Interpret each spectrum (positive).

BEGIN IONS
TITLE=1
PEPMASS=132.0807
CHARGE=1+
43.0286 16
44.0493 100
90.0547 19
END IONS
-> Not annotated. Eluted at 995 s.

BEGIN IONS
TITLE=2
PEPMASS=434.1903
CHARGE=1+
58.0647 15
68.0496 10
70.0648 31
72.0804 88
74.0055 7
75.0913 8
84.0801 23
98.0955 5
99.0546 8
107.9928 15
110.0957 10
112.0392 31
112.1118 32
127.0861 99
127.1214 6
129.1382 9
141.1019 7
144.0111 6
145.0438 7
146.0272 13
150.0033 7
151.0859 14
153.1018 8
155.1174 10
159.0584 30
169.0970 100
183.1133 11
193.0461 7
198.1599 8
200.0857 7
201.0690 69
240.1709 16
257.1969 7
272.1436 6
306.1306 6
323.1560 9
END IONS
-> C17H32N5O4S2+; most likely C17H31N5O4S2 as [M+H]+. No structure assigned. Eluted at 1034 s.
Assigned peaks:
  m/z 323.1560 C12H27N4O2S2+
  m/z 306.1306 C12H24N3O2S2+
  m/z 257.1969 C12H25N4O2+
  m/z 240.1709 C12H22N3O2+
  m/z 200.0857 C8H14N3OS+
  m/z 198.1599 C10H20N3O+
  m/z 193.0461 C6H13N2OS2+
  m/z 183.1133 C9H15N2O2+
  m/z 169.0970 C8H13N2O2+
  m/z 159.0584 C6H11N2OS+
  m/z 155.1174 C8H15N2O+
  m/z 153.1018 C8H13N2O+
  m/z 151.0859 C8H11N2O+
  m/z 150.0033 C4H8NOS2+
  m/z 146.0272 C5H8NO2S+
  m/z 145.0438 C5H9N2OS+
  m/z 144.0111 C5H6NO2S+
  m/z 141.1019 C7H13N2O+
  m/z 129.1382 C7H17N2+
  m/z 127.0861 C6H11N2O+
  m/z 112.1118 C7H14N+
  m/z 112.0392 C5H6NO2+
  m/z 110.0957 C7H12N+
  m/z 107.9928 C2H6NS2+
  m/z 99.0546 C4H7N2O+
  m/z 98.0955 C6H12N+
  m/z 84.0801 C5H10N+
  m/z 75.0913 C3H11N2+
  m/z 74.0055 C2H4NS+
  m/z 72.0804 C4H10N+
  m/z 70.0648 C4H8N+
  m/z 68.0496 C4H6N+
  m/z 58.0647 C3H8N+

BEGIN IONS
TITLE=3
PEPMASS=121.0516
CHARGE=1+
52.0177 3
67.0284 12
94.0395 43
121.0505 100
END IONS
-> [M+H]+ of C5H4N4, probably Purine, c1ncc2nc[nH]c2n1. Eluted at 1006 s.
Assigned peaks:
  m/z 121.0505 C5H5N4+ precursor
  m/z 94.0395 C4H4N3+ (HCN lost)
  m/z 67.0284 C3H3N2+ (C2H2N2 lost)
  m/z 52.0177 C3H2N+ (C2H3N3 lost)
Ranked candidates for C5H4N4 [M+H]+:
  Purine, c1ncc2nc[nH]c2n1: 86%
  none of these: 14%

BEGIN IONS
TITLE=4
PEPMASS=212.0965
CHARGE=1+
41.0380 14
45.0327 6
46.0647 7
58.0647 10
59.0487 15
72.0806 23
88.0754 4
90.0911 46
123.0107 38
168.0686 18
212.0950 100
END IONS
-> Ion formula C7H18NO4S+; adduct and structure open. Likely class: Organic sulfonic acids and derivatives. Eluted at 996 s.
Assigned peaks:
  m/z 212.0950 C7H18NO4S+ precursor
  m/z 168.0686 C5H14NO3S+ (C2H4O lost)
  m/z 123.0107 C3H7O3S+ (C4H11NO lost)
  m/z 90.0911 C4H12NO+
  m/z 88.0754 C4H10NO+
  m/z 72.0806 C4H10N+
  m/z 59.0487 C3H7O+
  m/z 58.0647 C3H8N+
  m/z 46.0647 C2H8N+
  m/z 45.0327 C2H5O+
  m/z 41.0380 C3H5+
Ranked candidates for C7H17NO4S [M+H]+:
  C[N+](C)(CCO)CCCS(=O)(=O)[O-]: 30%
  none of these: 70%

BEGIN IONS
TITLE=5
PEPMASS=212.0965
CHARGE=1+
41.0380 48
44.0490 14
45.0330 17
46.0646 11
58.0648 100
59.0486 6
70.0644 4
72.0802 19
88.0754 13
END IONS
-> [M]+ of C7H18NO4S, probably C[N+](C)(CCO)CCCS(=O)(=O)[O-]. Eluted at 1022 s.
Assigned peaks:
  m/z 88.0754 C4H10NO+
  m/z 72.0802 C4H10N+
  m/z 70.0644 C4H8N+
  m/z 59.0486 C3H7O+
  m/z 58.0648 C3H8N+ dimethyliminium
  m/z 46.0646 C2H8N+
  m/z 45.0330 C2H5O+
  m/z 44.0490 C2H6N+
  m/z 41.0380 C3H5+
Ranked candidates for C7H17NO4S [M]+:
  C[N+](C)(CCO)CCCS(=O)(=O)[O-]: 81%
  none of these: 19%

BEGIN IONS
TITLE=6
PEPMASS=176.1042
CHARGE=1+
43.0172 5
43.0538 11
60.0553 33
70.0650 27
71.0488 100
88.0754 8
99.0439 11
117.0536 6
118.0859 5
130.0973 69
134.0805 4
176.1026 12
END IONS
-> [M+H]+ of C6H13N3O3; best candidate, uncertain: 5-Guanidino-2-hydroxypentanoic acid, N=C(N)NCCCC(O)C(=O)O. Eluted at 1040 s.
Assigned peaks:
  m/z 176.1026 C6H14N3O3+ precursor
  m/z 134.0805 C5H12NO3+ (CH2N2 lost)
  m/z 130.0973 C5H12N3O+ (CH2O2 lost)
  m/z 118.0859 C5H12NO2+ (CH2N2O lost)
  m/z 117.0536 C5H9O3+ (CH5N3 lost)
  m/z 99.0439 C5H7O2+ (CH7N3O lost)
  m/z 88.0754 C4H10NO+ (C2H4N2O2 lost)
  m/z 71.0488 C4H7O+
  m/z 70.0650 C4H8N+
  m/z 43.0538 C3H7+
  m/z 43.0172 C2H3O+
Ranked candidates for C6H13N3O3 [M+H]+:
  5-Guanidino-2-hydroxypentanoic acid, N=C(N)NCCCC(O)C(=O)O: 62%
  none of these: 38%

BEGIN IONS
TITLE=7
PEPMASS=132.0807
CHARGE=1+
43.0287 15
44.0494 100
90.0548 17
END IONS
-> Unknown. Eluted at 992 s.

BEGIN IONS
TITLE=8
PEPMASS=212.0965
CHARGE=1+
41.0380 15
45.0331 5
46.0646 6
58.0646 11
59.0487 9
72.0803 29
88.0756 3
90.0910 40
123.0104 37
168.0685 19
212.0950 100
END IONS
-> Ion formula C7H18NO4S+; adduct and structure open. Likely class: Organic sulfonic acids and derivatives. Eluted at 1025 s.
Assigned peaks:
  m/z 212.0950 C7H18NO4S+ precursor
  m/z 168.0685 C5H14NO3S+ (C2H4O lost)
  m/z 123.0104 C3H7O3S+ (C4H11NO lost)
  m/z 90.0910 C4H12NO+
  m/z 88.0756 C4H10NO+
  m/z 72.0803 C4H10N+
  m/z 59.0487 C3H7O+
  m/z 58.0646 C3H8N+
  m/z 46.0646 C2H8N+
  m/z 45.0331 C2H5O+
  m/z 41.0380 C3H5+
Ranked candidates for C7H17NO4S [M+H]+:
  C[N+](C)(CCO)CCCS(=O)(=O)[O-]: 30%
  none of these: 70%

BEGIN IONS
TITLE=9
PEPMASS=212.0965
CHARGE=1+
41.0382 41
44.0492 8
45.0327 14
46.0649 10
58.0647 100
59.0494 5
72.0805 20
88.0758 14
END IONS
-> [M]+ of C7H18NO4S, probably C[N+](C)(CCO)CCCS(=O)(=O)[O-]. Eluted at 997 s.
Assigned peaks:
  m/z 88.0758 C4H10NO+
  m/z 72.0805 C4H10N+
  m/z 59.0494 C3H7O+
  m/z 58.0647 C3H8N+ dimethyliminium
  m/z 46.0649 C2H8N+
  m/z 45.0327 C2H5O+
  m/z 44.0492 C2H6N+
  m/z 41.0382 C3H5+
Ranked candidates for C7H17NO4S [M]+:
  C[N+](C)(CCO)CCCS(=O)(=O)[O-]: 81%
  none of these: 19%

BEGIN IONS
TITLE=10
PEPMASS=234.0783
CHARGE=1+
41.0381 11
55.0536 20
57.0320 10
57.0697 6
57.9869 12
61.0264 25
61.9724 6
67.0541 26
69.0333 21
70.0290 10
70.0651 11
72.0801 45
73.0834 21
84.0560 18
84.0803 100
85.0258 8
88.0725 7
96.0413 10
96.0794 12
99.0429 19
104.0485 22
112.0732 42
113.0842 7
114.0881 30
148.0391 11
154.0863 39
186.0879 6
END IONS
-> C7H17NNaO4S+; most likely C7H17NO4S as [M+Na]+. No structure assigned. This scan alone may not settle the call. Eluted at 1005 s.
Assigned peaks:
  m/z 112.0732 C4H11NNaO+
  m/z 104.0485 C7H6N+
  m/z 96.0413 C3H7NNaO+
  m/z 85.0258 C2H6NaO2+
  m/z 84.0803 C5H10N+
  m/z 72.0801 C4H10N+
  m/z 70.0651 C4H8N+
  m/z 70.0290 C3H4NO+
  m/z 69.0333 C4H5O+
  m/z 67.0541 C5H7+
  m/z 57.0697 C4H9+
  m/z 55.0536 C4H7+
  m/z 41.0381 C3H5+
Ranked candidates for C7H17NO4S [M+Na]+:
  C[N+](C)(CCO)CCCS(=O)(=O)[O-]: 43%
  none of these: 57%

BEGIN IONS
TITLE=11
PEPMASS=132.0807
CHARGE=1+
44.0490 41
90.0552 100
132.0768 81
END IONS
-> Unknown. Eluted at 994 s.

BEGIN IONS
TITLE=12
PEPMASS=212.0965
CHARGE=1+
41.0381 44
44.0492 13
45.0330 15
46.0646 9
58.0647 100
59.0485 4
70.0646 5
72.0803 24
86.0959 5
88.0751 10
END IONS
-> [M]+ of C7H18NO4S, probably C[N+](C)(CCO)CCCS(=O)(=O)[O-]. Eluted at 989 s.
Assigned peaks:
  m/z 88.0751 C4H10NO+
  m/z 86.0959 C5H12N+
  m/z 72.0803 C4H10N+
  m/z 70.0646 C4H8N+
  m/z 59.0485 C3H7O+
  m/z 58.0647 C3H8N+ dimethyliminium
  m/z 46.0646 C2H8N+
  m/z 45.0330 C2H5O+
  m/z 44.0492 C2H6N+
  m/z 41.0381 C3H5+
Ranked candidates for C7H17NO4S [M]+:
  C[N+](C)(CCO)CCCS(=O)(=O)[O-]: 81%
  none of these: 19%

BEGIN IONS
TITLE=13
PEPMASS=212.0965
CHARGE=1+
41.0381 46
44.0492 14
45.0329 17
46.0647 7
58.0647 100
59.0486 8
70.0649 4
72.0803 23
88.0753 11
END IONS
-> [M]+ of C7H18NO4S, probably C[N+](C)(CCO)CCCS(=O)(=O)[O-]. Eluted at 1026 s.
Assigned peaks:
  m/z 88.0753 C4H10NO+
  m/z 72.0803 C4H10N+
  m/z 70.0649 C4H8N+
  m/z 59.0486 C3H7O+
  m/z 58.0647 C3H8N+ dimethyliminium
  m/z 46.0647 C2H8N+
  m/z 45.0329 C2H5O+
  m/z 44.0492 C2H6N+
  m/z 41.0381 C3H5+
Ranked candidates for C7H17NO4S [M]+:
  C[N+](C)(CCO)CCCS(=O)(=O)[O-]: 81%
  none of these: 19%

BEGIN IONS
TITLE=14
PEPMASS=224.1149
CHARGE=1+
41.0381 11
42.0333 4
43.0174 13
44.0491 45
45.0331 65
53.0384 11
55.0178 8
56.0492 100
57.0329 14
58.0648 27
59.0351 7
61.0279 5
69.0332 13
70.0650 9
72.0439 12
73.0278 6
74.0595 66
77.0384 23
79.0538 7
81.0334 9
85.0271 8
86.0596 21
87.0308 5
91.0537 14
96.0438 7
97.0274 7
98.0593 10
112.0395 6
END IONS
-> C8H18NO6+; most likely C8H17NO6 as [M+H]+. No structure assigned. This scan alone may not settle the call. Eluted at 987 s.
Assigned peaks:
  m/z 112.0395 C5H6NO2+
  m/z 98.0593 C5H8NO+
  m/z 97.0274 C5H5O2+
  m/z 96.0438 C5H6NO+
  m/z 91.0537 C7H7+
  m/z 86.0596 C4H8NO+
  m/z 81.0334 C5H5O+
  m/z 79.0538 C6H7+
  m/z 77.0384 C6H5+
  m/z 74.0595 C3H8NO+
  m/z 73.0278 C3H5O2+
  m/z 72.0439 C3H6NO+
  m/z 70.0650 C4H8N+
  m/z 69.0332 C4H5O+
  m/z 61.0279 C2H5O2+
  m/z 58.0648 C3H8N+
  m/z 57.0329 C3H5O+
  m/z 56.0492 C3H6N+
  m/z 55.0178 C3H3O+
  m/z 53.0384 C4H5+
  m/z 45.0331 C2H5O+
  m/z 44.0491 C2H6N+
  m/z 43.0174 C2H3O+
  m/z 42.0333 C2H4N+
  m/z 41.0381 C3H5+

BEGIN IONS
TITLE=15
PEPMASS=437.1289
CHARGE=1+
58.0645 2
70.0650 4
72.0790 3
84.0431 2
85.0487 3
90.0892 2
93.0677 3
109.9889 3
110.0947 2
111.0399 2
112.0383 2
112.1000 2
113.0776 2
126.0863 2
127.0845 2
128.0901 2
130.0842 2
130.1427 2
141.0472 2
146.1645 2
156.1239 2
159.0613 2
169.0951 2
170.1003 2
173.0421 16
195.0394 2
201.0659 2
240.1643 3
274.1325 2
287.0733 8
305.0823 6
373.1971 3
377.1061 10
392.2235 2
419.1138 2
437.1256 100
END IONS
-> Small ions: 156.1239 C6H14N5+, 146.1645 C7H20N3+, 70.0650 C4H8N+. Eluted at 1027 s.

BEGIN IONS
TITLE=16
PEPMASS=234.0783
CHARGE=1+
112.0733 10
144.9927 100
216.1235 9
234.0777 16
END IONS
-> C7H17NNaO4S+; most likely C7H17NO4S as [M+Na]+. No structure assigned. Eluted at 1005 s.
Assigned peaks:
  m/z 234.0777 C7H17NNaO4S+ precursor
  m/z 144.9927 C3H6NaO3S+ (C4H11NO lost)
  m/z 112.0733 C4H11NNaO+
Ranked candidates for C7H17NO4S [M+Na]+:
  C[N+](C)(CCO)CCCS(=O)(=O)[O-]: 50%
  none of these: 50%

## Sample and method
Source: Mus musculus
Instrument: Agilent 6545 series quadrupole
Time: day 6
Mouse group: B
Strain: C57BL/6
Material: feces
Study: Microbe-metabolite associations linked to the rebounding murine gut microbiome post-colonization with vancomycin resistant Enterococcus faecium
